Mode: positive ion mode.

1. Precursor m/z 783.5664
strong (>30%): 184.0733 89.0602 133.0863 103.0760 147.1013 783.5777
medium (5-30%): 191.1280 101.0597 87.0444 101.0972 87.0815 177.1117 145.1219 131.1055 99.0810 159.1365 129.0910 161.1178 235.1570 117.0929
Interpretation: Fragments with one fitting formula: 117.0929 C6H13O2+, 89.0602 C4H9O2+, 87.0444 C4H7O2+. Commonly read as 89.0602 (polyethylene glycol unit), though other structures fit. The spectrum may be mixed. Elutes at 335 s. Collision energy 20.

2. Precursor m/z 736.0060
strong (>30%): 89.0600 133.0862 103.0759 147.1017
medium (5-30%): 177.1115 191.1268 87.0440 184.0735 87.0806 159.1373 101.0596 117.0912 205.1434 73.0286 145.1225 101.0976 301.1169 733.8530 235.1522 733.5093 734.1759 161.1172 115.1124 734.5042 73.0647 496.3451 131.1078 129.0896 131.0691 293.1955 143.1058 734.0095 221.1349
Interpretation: Fragments with one fitting formula: 89.0600 C4H9O2+, 87.0440 C4H7O2+, 73.0286 C3H5O2+. Commonly read as 89.0600 (polyethylene glycol unit), though other structures fit. The spectrum may be mixed. Elutes at 332 s. Collision energy 20.

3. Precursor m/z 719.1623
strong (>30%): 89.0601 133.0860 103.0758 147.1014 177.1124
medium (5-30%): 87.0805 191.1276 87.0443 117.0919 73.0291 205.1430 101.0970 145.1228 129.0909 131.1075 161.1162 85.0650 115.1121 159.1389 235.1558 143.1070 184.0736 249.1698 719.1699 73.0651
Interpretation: Formula candidates: C36H31O16+, score 0.24. Fragments with one fitting formula: 89.0601 C4H9O2+, 87.0443 C4H7O2+, 73.0291 C3H5O2+. Commonly read as 89.0601 (polyethylene glycol unit), though other structures fit. The spectrum may be mixed. Elutes at 329 s. Collision energy 20.

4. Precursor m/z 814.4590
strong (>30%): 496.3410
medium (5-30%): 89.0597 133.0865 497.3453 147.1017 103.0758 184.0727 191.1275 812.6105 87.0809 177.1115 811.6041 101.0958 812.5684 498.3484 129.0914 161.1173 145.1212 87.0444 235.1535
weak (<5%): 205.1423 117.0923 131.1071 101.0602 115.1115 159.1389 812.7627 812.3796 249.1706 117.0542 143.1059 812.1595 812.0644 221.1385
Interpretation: Fragments with one fitting formula: 89.0597 C4H9O2+, 87.0444 C4H7O2+. Commonly read as 89.0597 (polyethylene glycol unit), though other structures fit. The spectrum may be mixed. Elutes at 329 s. Collision energy 20.

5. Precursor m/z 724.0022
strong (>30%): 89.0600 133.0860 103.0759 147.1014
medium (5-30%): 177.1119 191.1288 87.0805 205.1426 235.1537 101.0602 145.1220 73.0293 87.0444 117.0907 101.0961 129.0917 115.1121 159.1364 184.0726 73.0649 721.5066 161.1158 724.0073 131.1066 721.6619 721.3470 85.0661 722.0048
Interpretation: Fragments with one fitting formula: 89.0600 C4H9O2+, 87.0444 C4H7O2+, 73.0293 C3H5O2+. Commonly read as 89.0600 (polyethylene glycol unit), though other structures fit. The spectrum may be mixed. Elutes at 332 s. Collision energy 20.

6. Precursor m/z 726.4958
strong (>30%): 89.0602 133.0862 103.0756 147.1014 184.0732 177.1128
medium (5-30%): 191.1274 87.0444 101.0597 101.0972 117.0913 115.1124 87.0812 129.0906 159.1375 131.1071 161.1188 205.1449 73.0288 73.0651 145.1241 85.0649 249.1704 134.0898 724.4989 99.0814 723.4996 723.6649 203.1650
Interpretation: Fragments with one fitting formula: 89.0602 C4H9O2+, 87.0444 C4H7O2+, 73.0288 C3H5O2+. Commonly read as 89.0602 (polyethylene glycol unit), though other structures fit. The spectrum may be mixed. Elutes at 332 s. Collision energy 20.

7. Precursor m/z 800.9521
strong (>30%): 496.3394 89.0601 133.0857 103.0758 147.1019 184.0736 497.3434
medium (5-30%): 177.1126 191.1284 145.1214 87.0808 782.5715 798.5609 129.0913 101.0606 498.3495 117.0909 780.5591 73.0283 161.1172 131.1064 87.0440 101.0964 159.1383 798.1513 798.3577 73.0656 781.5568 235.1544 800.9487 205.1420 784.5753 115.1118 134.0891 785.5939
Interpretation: Fragments with one fitting formula: 89.0601 C4H9O2+, 87.0440 C4H7O2+, 73.0283 C3H5O2+. Commonly read as 89.0601 (polyethylene glycol unit), though other structures fit. The spectrum may be mixed. Elutes at 329 s. Collision energy 20.

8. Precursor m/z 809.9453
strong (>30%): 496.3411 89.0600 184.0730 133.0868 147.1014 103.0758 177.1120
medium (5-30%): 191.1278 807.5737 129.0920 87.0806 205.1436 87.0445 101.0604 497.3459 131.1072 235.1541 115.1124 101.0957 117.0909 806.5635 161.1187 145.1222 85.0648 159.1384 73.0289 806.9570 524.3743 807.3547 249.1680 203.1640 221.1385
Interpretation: Fragments with one fitting formula: 89.0600 C4H9O2+, 87.0445 C4H7O2+, 73.0289 C3H5O2+. Commonly read as 89.0600 (polyethylene glycol unit), though other structures fit. The spectrum may be mixed. Elutes at 331 s. Collision energy 20.

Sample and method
Organism or sample type: Homo sapiens
Instrument: Bruker Impact II QqTOF
Sample: material: serum; clinical group: compensated NAFLD-related cirrhosis; method: HILIC; SeQuant ZIC-pHILIC Column; Bruker Impact II QqTOF; chromatography: HILIC; SeQuant ZIC-pHILIC Column
Title: Cirrhosis-related metabolomics study
